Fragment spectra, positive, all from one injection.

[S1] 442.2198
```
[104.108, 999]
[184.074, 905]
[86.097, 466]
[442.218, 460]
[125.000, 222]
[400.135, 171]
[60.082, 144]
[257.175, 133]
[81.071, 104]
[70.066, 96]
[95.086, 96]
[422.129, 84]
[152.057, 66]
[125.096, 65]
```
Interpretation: Likely formula C18H36NO9P ([M+H]+, ion C18H37NO9P+). Likely class: Glycerophospholipids. Estimated probability 0.86. RT 144 s.
Assigned peaks: 60.082 = C3H10N+ | 70.066 = C4H8N+ | 81.071 = C6H9+ | 86.097 = C5H12N+ | 95.086 = C7H11+ | 104.108 = C5H14NO+ | 125.000 = C2H6O4P+ | 125.096 = C8H13O+ | 184.074 = C5H15NO4P+ | 257.175 = C14H25O4+ | 442.218 = C18H37NO9P+ (precursor)

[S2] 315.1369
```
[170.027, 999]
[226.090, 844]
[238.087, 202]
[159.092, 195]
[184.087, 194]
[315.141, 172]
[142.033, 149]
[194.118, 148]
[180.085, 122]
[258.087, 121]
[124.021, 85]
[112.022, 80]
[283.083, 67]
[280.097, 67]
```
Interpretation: Best ion formula, uncertain: C14H23N2O4S+. This ion alone may not settle the call. Estimated probability 0.55. RT 145 s.
Assigned peaks: 112.022 = C5H6NS+ | 124.021 = C6H6NS+ | 142.033 = C6H8NOS+ | 159.092 = C10H11N2+ | 170.027 = C7H8NO2S+ | 180.085 = C10H14NS+ | 194.118 = C11H16NO2+ | 226.090 = C11H16NO2S+ | 315.141 = C14H23N2O4S+ (precursor)

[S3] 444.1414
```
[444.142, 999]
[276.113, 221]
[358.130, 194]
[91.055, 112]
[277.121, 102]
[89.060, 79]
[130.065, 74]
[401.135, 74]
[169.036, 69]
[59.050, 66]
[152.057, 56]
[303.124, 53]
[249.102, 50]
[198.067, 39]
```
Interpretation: Neutral losses: C2H8NO4P to 303.124. Low-mass fragments fit 130.065 C9H8N+, 91.055 C7H7+, 89.060 C4H9O2+, 59.050 C3H7O+. Commonly read as 130.065 (indole methylene), 91.055 (benzyl or tropylium), 89.060 (polyethylene glycol unit), though other structures fit. RT 145 s.

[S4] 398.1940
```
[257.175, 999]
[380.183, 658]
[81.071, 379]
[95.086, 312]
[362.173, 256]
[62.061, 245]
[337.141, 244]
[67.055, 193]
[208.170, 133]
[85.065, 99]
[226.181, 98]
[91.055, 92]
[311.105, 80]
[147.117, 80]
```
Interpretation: Low-mass fragments fit 147.117 C11H15+, 95.086 C7H11+, 91.055 C7H7+, 85.065 C5H9O+, 81.071 C6H9+, 67.055 C5H7+, 62.061 C2H8NO+. RT 146 s.

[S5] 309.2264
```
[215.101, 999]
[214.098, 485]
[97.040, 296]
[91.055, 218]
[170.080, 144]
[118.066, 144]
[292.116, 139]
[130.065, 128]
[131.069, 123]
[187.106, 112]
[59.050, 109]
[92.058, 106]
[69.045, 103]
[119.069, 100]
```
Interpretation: Best ion formula, uncertain: C15H33O6+. RT 148 s.

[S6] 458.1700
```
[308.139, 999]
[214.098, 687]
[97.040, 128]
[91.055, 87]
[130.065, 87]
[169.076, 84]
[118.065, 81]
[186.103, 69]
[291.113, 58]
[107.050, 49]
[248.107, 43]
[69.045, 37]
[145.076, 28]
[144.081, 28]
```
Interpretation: Best ion formula, uncertain: C26H24N3O5+. RT 150 s.

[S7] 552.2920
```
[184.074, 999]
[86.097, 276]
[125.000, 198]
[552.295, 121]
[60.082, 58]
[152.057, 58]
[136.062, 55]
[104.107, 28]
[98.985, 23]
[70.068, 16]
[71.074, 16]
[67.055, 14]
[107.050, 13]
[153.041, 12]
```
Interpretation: Low-mass fragments fit 86.097 C5H12N+, 60.082 C3H10N+. RT 151 s.

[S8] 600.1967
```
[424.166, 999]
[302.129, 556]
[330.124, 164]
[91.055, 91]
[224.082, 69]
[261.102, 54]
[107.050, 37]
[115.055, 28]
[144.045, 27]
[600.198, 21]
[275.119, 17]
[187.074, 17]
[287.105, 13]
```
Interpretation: Tentatively O=C(O)C1OC(Oc2c(Cc3ccc(O)cc3)nc3c(Cc4ccccc4)nc(-c4ccc(O)cc4)cn23)C(O)C(O)C1O or a related isomer (C32H29N3O9, [M+H]+). Estimated probability 0.51. RT 152 s.
Assigned peaks: 91.055 = C7H7+ | 224.082 = C13H10N3O+ | 261.102 = C17H13N2O+ | 330.124 = C17H18N2O5+• | 424.166 = C26H22N3O3+ | 600.198 = C32H30N3O9+ (precursor)
Possible structures for C32H29N3O9 [M+H]+ (probability): O=C(O)C1OC(Oc2c(Cc3ccc(O)cc3)nc3c(Cc4ccccc4)nc(-c4ccc(O)cc4)cn23)C(O)C(O)C1O: 39% | something else: 61%

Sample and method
Species: Mus musculus
Acquired on: Q Exactive Plus
Latitude and longitude as deposited: 35.19 N, 97.44 W
Material: lung tissue
Treatment: influenza A virus infection
Health: influenza
Extract: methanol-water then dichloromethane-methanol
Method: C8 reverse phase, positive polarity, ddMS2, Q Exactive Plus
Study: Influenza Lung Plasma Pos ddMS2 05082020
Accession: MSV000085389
